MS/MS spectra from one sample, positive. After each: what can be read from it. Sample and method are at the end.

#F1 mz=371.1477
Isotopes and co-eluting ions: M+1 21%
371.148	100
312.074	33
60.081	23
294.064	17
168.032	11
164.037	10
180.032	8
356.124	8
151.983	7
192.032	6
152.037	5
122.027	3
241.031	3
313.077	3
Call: Mass differences fit C3H9N to 312.074. No confident formula. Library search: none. It comes off at 94 s. CE 30.

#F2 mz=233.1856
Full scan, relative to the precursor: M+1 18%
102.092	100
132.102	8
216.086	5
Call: Best ion formula, uncertain: C11H25N2O3+. It comes off at 98 s. CE 30.
Peaks: 102.092 C5H12NO+ | 132.102 C6H14NO2+

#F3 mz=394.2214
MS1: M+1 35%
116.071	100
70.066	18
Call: Best ion formula, uncertain: C21H32NO6+. It comes off at 98 s. CE 30.
Peaks: 70.066 C4H8N+ | 116.071 C5H10NO2+
Ranked candidates for C21H31NO6 [M+H]+: COC1COC(=O)CC=CC(C)COC(=O)C2CCCN2C(=O)CC=CC1C 6% | Cc1c(CCCCC(=O)O)oc(CCCCC(=O)N2CCCC2C(=O)O)c1C (in silico) 5% | none of these 89%

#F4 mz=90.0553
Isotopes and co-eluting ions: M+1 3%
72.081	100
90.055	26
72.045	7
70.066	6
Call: By mass alone: 72.045 C3H6NO+. No confident formula. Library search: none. It comes off at 91 s. CE 30.

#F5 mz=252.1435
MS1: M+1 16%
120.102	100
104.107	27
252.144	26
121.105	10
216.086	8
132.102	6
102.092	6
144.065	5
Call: Ion C10H22NO6+, likely [M]+ of C10H22NO6; structure open. A better scan would help confirm this. It comes off at 96 s. CE 30.
Peaks: 102.092 C5H12NO+ | 104.107 C5H14NO+ | 120.102 C5H14NO2+ | 132.102 C6H14NO2+ | 252.144 precursor
Ranked candidates for C10H22NO6 [M]+: C[N+](C)(C)CCOC(=O)C(O)C(O)C(O)CO (in silico) 14% | none of these 86%

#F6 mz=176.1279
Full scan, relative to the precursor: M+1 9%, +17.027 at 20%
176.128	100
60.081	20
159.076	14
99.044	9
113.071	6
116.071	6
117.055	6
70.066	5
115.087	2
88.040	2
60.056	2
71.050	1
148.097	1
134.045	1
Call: Ion C8H18NO3+, likely [M+H]+ of C8H17NO3; structure open. It comes off at 94 s. CE 30.
Peaks: 60.081 C3H10N+ | 70.066 C4H8N+ | 71.050 C4H7O+ | 88.040 C3H6NO2+ (loss of C5H12O) | 99.044 C5H7O2+ (loss of C3H11NO) | 116.071 C5H10NO2+ (loss of C3H8O) | 117.055 C5H9O3+ (loss of C3H9N) | 148.097 C6H14NO3+ (loss of C2H4) | 176.128 precursor

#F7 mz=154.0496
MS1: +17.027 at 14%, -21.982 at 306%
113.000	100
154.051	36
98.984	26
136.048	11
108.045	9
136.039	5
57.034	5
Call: Best ion formula, uncertain: C7H8NO3+. Much of the strong signal is not assigned to this ion. It comes off at 94 s. CE 30.

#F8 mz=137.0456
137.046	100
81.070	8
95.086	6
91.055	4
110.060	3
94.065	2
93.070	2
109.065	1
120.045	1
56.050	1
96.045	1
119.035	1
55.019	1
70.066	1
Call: Composition C5H5N4O+; not identified further. It comes off at 92 s. CE 30.

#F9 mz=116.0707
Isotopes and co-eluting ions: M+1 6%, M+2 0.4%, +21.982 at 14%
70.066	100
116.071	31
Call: Composition C5H10NO2+; not identified further. Likely class: Carboxylic acids and derivatives. Possibly formed in the source. It comes off at 96 s. CE 30.
Peaks: 70.066 C4H8N+ (loss of CH2O2) | 116.071 precursor

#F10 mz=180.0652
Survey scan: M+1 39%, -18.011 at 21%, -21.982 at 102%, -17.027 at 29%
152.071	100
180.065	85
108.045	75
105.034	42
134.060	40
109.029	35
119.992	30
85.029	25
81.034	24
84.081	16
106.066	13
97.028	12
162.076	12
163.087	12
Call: Mass differences fit CO to 152.071, CH2O2 to 134.060, C2H2O3 to 106.066, C2H5NO2 to 105.034. By mass alone: 152.071 C8H10NO2+, 109.029 C6H5O2+, 108.045 C6H6NO+, 106.066 C7H8N+, 97.028 C5H5O2+, 85.029 C4H5O2+, 84.081 C5H10N+, 81.034 C5H5O+. No confident formula. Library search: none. It comes off at 95 s. CE 30.

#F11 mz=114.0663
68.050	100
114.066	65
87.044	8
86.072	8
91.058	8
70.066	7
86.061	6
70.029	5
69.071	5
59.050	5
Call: Composition C4H8N3O+; not identified further. The spectrum may be mixed. It comes off at 95 s. CE 30.

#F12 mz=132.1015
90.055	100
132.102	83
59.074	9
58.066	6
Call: Ion C6H14NO2+, likely [M+H]+ of C6H13NO2; structure open. The spectrum may be mixed. It comes off at 98 s. CE 30.
Peaks: 58.066 C3H8N+ (loss of C3H6O2) | 90.055 C3H8NO2+ (loss of C3H6) | 132.102 precursor

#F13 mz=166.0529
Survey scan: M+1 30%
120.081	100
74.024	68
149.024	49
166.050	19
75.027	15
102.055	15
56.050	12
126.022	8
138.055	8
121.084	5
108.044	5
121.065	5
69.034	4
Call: By mass alone: 102.055 C4H8NO2+, 74.024 C2H4NO2+. No confident formula. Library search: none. It comes off at 93 s. CE 30.

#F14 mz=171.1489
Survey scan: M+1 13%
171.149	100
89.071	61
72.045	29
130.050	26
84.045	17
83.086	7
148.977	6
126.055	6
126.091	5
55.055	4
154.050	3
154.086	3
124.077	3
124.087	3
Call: Ion C9H19N2O+, likely [M+H]+ of C9H18N2O; structure open. It comes off at 95 s. CE 30.
Peaks: 55.055 C4H7+ | 72.045 C3H6NO+ (loss of C6H13N) | 83.086 C6H11+ (loss of C3H8N2O) | 84.045 C4H6NO+ (loss of C5H13N) | 89.071 C3H9N2O+ (loss of C6H10) | 126.091 C7H12NO+ (loss of C2H7N) | 171.149 precursor
Ranked candidates for C9H18N2O [M+H]+: 3-Cyclohexyl-1,1-dimethylurea, CN(C)C(=O)NC1CCCCC1 14% | none of these 86%

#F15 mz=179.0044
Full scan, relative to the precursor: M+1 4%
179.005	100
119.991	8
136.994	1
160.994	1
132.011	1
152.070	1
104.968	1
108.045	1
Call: Mass differences fit H2O to 160.994, C2H2O to 136.994. No confident formula. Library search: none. It comes off at 97 s. CE 30.

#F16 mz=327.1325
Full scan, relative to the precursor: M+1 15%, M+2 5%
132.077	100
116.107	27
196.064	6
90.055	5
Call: Candidate ion formulas, none certain: C10H23N4O6S+, score 0.80. If right, neutral C10H22N4O6S, [M+H]+. Under C10H23N4O6S+: fragment formulas: 196.064 C6H14NO4S+, 132.077 C4H10N3O2+, 116.107 C6H14NO+, 90.055 C3H8NO2+. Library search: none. It comes off at 96 s. CE 30.

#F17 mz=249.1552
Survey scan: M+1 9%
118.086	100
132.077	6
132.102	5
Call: Best ion formula, uncertain: C9H21N4O4+. It comes off at 95 s. CE 30.
Peaks: 118.086 C5H12NO2+ | 132.077 C4H10N3O2+ | 132.102 C6H14NO2+

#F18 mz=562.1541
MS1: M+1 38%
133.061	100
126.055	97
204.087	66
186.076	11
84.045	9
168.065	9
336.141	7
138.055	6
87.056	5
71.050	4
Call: By mass alone: 168.065 C8H10NO3+, 126.055 C6H8NO2+, 84.045 C4H6NO+. No confident formula. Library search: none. It comes off at 94 s. CE 30.

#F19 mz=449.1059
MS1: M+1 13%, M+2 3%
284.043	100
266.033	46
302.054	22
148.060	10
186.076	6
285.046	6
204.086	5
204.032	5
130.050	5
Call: Candidate ion formulas, none certain: C15H22N4O10P+, score 0.74; C13H25N2O13S+, score 0.11. If right, neutral C15H21N4O10P, [M+H]+. Under C15H22N4O10P+: fragments: 302.054 C10H13N3O6P+, 284.043 C10H11N3O5P+, 266.033 C10H9N3O4P+, 204.086 C8H14NO5+, 186.076 C8H12NO4+, 148.060 C5H10NO4+, 130.050 C5H8NO3+. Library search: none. It comes off at 90 s. CE 30.

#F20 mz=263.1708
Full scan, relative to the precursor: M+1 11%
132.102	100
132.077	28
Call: Candidate ion formulas, none certain: C10H23N4O4+, score 0.85. If right, neutral C10H22N4O4, [M+H]+. Under C10H23N4O4+: assigned ions: 132.102 C6H14NO2+, 132.077 C4H10N3O2+. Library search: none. It comes off at 97 s. CE 30.

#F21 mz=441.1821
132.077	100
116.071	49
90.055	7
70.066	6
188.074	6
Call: By mass alone: 116.071 C5H10NO2+, 90.055 C3H8NO2+, 70.066 C4H8N+. No confident formula. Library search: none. It comes off at 98 s. CE 30.

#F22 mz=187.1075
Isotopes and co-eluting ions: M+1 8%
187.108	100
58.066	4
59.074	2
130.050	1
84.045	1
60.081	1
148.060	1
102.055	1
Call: Ion C8H15N2O3+, likely [M+H]+ of C8H14N2O3; structure open. A better scan would help confirm this. It comes off at 89 s. CE 30.
Peaks: 58.066 C3H8N+ | 60.081 C3H10N+ | 84.045 C4H6NO+ | 102.055 C4H8NO2+ (loss of C4H7NO) | 130.050 C5H8NO3+ (loss of C3H7N) | 187.108 precursor

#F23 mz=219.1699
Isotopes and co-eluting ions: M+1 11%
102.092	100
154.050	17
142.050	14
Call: By mass alone: 102.092 C5H12NO+. Candidate ion formulas, none certain: C10H23N2O3+, score 0.55. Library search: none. It comes off at 94 s. CE 30.

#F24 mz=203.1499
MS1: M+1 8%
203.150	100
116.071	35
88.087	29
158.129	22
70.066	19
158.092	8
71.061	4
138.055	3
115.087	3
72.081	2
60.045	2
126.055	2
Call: [M+H]+ of C8H18N4O2; best candidate, uncertain: Symmetric dimethylarginine, CN=C(NC)NCCCC(N)C(=O)O. It comes off at 95 s. CE 30.
Peaks: 60.045 C2H6NO+ | 70.066 C4H8N+ | 71.061 C3H7N2+ | 72.081 C4H10N+ | 88.087 C3H10N3+ | 115.087 C5H11N2O+ (loss of C3H8N2O) | 116.071 C5H10NO2+ (loss of C3H9N3) | 158.092 C6H12N3O2+ (loss of C2H7N) | 158.129 C7H16N3O+ (loss of CH3NO) | 203.150 precursor
Ranked candidates for C8H18N4O2 [M+H]+: Symmetric dimethylarginine, CN=C(NC)NCCCC(N)C(=O)O 53% | N,N-dimethylarginine, [H]N=C(NCCCC(N)C(=O)O)N(C)C 12% | none of these 35%

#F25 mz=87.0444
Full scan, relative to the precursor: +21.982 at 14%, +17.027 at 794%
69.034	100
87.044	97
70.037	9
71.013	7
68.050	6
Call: Best ion formula, uncertain: C4H7O2+. It comes off at 90 s. CE 30.
Peaks: 69.034 C4H5O+ (loss of H2O) | 71.013 C3H3O2+ (loss of CH4) | 87.044 precursor

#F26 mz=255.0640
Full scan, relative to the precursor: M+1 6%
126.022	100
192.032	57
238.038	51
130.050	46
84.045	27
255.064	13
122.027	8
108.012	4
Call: Likely Glutaurine, NC(CCC(=O)NCCS(=O)(=O)O)C(=O)O (C7H14N2O6S, [M+H]+). It comes off at 92 s. CE 30.
Peaks: 84.045 C4H6NO+ | 108.012 C2H6NO2S+ | 122.027 C3H8NO2S+ | 126.022 C2H8NO3S+ | 130.050 C5H8NO3+ (piece *C(=O)CCC(N)C(=O)O) | 192.032 C6H10NO4S+ (loss of CH5NO2) | 238.038 C7H12NO6S+ (loss of NH3) | 255.064 precursor
Ranked candidates for C7H14N2O6S [M+H]+: Glutaurine, NC(CCC(=O)NCCS(=O)(=O)O)C(=O)O 81% | none of these 19%

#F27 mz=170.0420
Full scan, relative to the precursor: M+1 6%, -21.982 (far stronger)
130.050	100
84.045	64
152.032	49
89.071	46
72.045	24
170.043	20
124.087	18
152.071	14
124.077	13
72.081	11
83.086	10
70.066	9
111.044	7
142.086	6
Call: [M+Na]+ of C5H9NO4; best candidate, uncertain: glutamic acid, NC(CCC(=O)O)C(=O)O. Likely class: Carboxylic acids and derivatives. It comes off at 92 s. CE 30.
Peaks: 72.045 C3H6NO+ (loss of C2H3NaO3) | 84.045 C4H6NO+ (loss of CH3NaO3) | 130.050 C5H8NO3+ (loss of HNaO) | 152.032 C5H7NNaO3+ (loss of H2O) | 170.043 precursor
Ranked candidates for C5H9NO4 [M+Na]+: glutamic acid, NC(CCC(=O)O)C(=O)O 53% | N-acetylserine, CC(=O)NC(CO)C(=O)O 4% | none of these 43%

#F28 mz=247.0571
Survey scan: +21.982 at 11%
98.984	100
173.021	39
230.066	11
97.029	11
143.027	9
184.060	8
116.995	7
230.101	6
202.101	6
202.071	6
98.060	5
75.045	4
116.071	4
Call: Candidate ion formulas, none certain: C6H16O8P+, score 0.58. If right, neutral C6H15O8P, [M+H]+. Under C6H16O8P+: peaks explained: 173.021 C3H10O6P+, 98.984 H4O4P+, 97.029 C5H5O2+, 75.045 C3H7O2+. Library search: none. It comes off at 93 s. CE 30.

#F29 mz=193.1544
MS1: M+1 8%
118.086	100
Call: Best ion formula, uncertain: C8H21N2O3+. Another ion of the same compound would help confirm this. It comes off at 91 s. CE 30.
Peaks: 118.086 C5H12NO2+ (loss of C3H9NO)

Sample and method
Organism: Mus musculus
Acquired on: Thermo Q Exactive Orbitrap
This injection: method: positive mode; treatment: unilateral ischemia-reperfusion (UIR); time: day 21 after surgery; material: kidney; strain: C57BL/6; surgery: UIR
Study: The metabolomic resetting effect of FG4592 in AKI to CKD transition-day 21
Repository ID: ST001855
